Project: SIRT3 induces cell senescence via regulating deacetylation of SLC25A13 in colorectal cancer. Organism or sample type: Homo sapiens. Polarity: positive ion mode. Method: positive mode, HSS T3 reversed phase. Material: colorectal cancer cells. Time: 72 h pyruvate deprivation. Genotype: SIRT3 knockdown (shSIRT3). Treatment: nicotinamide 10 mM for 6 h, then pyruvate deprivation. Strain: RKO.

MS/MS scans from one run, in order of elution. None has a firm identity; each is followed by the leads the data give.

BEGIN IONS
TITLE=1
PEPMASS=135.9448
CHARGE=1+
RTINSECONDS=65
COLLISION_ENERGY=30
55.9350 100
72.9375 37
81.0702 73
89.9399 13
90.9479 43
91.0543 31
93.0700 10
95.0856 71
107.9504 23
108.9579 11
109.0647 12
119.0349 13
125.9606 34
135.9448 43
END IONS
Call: Reads as inorganic or metal-containing ion. The spectrum may be mixed.

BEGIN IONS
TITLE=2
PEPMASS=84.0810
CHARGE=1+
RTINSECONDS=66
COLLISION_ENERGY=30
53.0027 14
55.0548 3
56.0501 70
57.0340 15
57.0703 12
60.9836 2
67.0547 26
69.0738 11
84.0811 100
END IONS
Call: Likely formula C5H9N ([M+H]+, ion C5H10N+).
Structure candidates for C5H9N [M+H]+, most likely first: Pentanenitrile, CCCCC#N: 31%; 2-methyl-3-methylideneazetidine, C=C1CNC1C: 4%; none of these: 65%
Peaks: 56.0501 C3H6N+ (loss of C2H4); 57.0703 C4H9+ (loss of HCN); 67.0547 C5H7+ (loss of NH3); 84.0811 C5H10N+ precursor

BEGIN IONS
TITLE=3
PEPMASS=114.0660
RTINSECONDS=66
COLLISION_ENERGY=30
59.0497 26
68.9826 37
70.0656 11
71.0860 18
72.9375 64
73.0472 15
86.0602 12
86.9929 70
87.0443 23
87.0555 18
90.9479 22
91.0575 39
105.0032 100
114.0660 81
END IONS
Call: Tentative composition C4H8N3O+. This spectrum alone may not be enough to confirm it. Much of the strong signal is not assigned to this ion. The spectrum may be mixed.

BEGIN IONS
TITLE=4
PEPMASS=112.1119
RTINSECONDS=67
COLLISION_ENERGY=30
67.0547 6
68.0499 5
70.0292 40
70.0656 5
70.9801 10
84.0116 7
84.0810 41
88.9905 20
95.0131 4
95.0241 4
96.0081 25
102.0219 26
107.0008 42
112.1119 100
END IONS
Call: Tentative composition C7H14N+. This spectrum alone may not be enough to confirm it. Much of the strong signal is not assigned to this ion.

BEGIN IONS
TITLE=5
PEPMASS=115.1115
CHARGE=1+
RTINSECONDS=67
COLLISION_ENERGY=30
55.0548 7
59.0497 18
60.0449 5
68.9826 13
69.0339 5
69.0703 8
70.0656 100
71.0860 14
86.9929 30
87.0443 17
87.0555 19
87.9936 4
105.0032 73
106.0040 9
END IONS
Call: Low-mass fragments fit 71.0860 C5H11+, 70.0656 C4H8N+, 69.0703 C5H9+. Commonly read as 70.0656 (proline immonium), though other structures fit. The spectrum may be mixed.

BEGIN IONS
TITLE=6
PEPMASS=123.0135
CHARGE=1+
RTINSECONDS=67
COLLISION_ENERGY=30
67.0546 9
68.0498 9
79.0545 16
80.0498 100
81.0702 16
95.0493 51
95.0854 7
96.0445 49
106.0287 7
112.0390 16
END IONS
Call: Unknown. The spectrum may be mixed.

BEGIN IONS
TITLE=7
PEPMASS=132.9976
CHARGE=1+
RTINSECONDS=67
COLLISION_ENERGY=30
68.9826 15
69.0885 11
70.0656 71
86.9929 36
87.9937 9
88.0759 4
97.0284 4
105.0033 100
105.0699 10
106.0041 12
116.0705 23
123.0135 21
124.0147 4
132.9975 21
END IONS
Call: Probably not a sample metabolite as such: magnesium adduct ion, MgC2H5O5+.

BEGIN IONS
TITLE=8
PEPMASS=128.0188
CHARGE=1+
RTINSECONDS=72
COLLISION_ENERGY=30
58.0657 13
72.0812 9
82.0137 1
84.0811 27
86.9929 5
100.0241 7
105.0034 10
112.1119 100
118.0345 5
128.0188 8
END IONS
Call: Probably not a sample metabolite as such: magnesium adduct ion, MgC3H6NO3+. A better scan would help confirm this.

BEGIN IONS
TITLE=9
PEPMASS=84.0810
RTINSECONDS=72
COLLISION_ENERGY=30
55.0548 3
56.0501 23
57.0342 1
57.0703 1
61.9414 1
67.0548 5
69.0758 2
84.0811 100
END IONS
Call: Precursor loses NH3 to 67.0548, C2H4 to 56.0501.

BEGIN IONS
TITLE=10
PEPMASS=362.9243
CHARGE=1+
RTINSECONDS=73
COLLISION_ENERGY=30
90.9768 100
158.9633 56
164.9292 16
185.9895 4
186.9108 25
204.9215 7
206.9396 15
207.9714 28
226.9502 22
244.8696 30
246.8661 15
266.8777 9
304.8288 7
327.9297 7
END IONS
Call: Reads as inorganic or metal-containing ion.

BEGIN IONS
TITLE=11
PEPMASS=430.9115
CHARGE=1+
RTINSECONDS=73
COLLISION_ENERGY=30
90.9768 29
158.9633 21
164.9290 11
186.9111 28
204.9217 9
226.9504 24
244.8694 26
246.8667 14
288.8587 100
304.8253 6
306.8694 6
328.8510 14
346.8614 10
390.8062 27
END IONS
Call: Reads as inorganic or metal-containing ion.

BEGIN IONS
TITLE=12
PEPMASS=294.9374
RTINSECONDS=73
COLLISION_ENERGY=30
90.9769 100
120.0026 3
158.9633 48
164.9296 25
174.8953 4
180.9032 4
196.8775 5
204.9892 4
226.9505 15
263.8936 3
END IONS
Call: Reads as inorganic or metal-containing ion.

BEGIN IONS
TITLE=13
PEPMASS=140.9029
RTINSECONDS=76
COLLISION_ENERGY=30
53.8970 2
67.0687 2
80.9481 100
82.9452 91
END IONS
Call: Tentative composition CHCl3Na+. Much of the strong signal is not assigned to this ion.

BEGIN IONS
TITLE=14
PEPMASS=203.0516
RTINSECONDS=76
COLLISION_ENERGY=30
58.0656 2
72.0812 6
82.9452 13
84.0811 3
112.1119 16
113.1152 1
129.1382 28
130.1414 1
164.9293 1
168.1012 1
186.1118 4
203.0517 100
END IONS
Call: Unknown.

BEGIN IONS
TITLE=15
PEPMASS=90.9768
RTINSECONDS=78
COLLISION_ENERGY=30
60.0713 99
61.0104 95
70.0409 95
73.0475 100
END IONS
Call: Reads as siloxane background ion. A better scan would help confirm this.

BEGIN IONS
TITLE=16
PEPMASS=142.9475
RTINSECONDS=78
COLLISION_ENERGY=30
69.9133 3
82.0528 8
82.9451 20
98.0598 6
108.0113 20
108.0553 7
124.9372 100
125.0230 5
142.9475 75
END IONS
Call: Precursor loses H2O to 124.9372.

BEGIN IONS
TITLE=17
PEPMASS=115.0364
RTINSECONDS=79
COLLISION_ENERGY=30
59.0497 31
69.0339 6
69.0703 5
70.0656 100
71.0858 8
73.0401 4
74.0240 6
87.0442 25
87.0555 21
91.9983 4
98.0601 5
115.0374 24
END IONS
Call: Low-mass fragments fit 74.0240 C2H4NO2+.

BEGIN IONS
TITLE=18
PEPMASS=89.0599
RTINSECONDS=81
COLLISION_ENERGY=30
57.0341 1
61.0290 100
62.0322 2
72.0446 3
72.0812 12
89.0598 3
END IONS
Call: Likely formula C4H8O2 ([M+H]+, ion C4H9O2+).
Structure candidates for C4H8O2 [M+H]+, most likely first: Ethyl acetate, CCOC(C)=O: 41%; 2-methoxy-3-methyloxirane, COC1OC1C: 5%; 2-methyloxetan-2-ol, CC1(O)CCO1: 4%; none of these: 50%
Peaks: 61.0290 C2H5O2+ (loss of C2H4); 89.0598 C4H9O2+ precursor

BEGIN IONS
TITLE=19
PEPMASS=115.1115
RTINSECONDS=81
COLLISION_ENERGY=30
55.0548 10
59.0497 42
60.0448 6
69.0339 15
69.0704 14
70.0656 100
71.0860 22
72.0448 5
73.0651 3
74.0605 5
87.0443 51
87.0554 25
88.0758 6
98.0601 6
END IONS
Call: Precursor loses C2H6O to 69.0704, C4H8 to 59.0497. Low-mass fragments fit 71.0860 C5H11+, 70.0656 C4H8N+, 69.0704 C5H9+. Commonly read as 70.0656 (proline immonium), though other structures fit.

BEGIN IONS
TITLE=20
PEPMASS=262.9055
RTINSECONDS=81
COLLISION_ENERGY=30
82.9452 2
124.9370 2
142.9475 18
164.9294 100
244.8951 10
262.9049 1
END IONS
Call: Reads as inorganic or metal-containing ion.

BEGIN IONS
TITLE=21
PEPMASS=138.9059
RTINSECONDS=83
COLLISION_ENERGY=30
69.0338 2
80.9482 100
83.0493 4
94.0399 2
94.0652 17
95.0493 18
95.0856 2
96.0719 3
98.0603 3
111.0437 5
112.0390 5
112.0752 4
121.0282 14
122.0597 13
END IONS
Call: No annotation.

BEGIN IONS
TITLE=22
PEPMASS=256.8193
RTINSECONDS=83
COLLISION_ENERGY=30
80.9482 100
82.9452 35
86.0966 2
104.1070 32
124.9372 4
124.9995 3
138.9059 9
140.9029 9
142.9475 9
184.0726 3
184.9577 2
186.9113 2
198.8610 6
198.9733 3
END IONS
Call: Reads as inorganic or metal-containing ion.

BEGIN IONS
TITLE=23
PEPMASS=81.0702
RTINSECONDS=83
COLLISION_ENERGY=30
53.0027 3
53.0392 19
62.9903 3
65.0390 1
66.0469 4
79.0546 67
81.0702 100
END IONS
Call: Low-mass fragments fit 79.0546 C6H7+. The spectrum may be mixed.

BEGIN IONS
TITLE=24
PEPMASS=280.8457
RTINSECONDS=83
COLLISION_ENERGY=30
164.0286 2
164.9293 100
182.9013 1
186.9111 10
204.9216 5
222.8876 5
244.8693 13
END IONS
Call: Reads as inorganic or metal-containing ion.

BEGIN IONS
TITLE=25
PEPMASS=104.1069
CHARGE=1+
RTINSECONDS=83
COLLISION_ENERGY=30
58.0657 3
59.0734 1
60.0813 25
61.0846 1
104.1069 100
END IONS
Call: [M]+ of C5H14NO; best candidate, uncertain: Choline, C[N+](C)(C)CCO.
Structure candidates for C5H14NO [M]+, most likely first: Choline, C[N+](C)(C)CCO: 69%; none of these: 31%
Peaks: 58.0657 C3H8N+ (loss of C2H6O); 60.0813 C3H10N+ (loss of C2H4O); 104.1069 C5H14NO+ precursor

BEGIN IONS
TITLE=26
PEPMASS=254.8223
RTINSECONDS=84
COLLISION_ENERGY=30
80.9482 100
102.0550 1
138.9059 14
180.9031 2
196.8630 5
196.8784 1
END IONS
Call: Reads as inorganic or metal-containing ion.

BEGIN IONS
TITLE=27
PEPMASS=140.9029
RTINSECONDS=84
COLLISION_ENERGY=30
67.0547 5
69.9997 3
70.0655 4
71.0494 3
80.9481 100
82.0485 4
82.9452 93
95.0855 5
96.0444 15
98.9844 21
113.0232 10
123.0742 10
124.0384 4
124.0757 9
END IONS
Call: Tentative composition CHCl3Na+.

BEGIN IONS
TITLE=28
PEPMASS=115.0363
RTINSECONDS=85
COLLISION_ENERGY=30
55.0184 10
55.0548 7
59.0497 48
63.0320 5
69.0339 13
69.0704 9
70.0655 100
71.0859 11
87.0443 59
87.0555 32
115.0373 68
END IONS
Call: Not annotated.

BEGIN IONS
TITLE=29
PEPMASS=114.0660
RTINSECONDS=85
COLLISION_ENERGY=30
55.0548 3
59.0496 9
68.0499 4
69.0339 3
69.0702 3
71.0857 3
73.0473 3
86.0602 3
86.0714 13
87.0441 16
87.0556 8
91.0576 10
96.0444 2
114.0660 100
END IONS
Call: Ion formula C4H8N3O+; adduct and structure open. Another ion of the same compound would help confirm this.
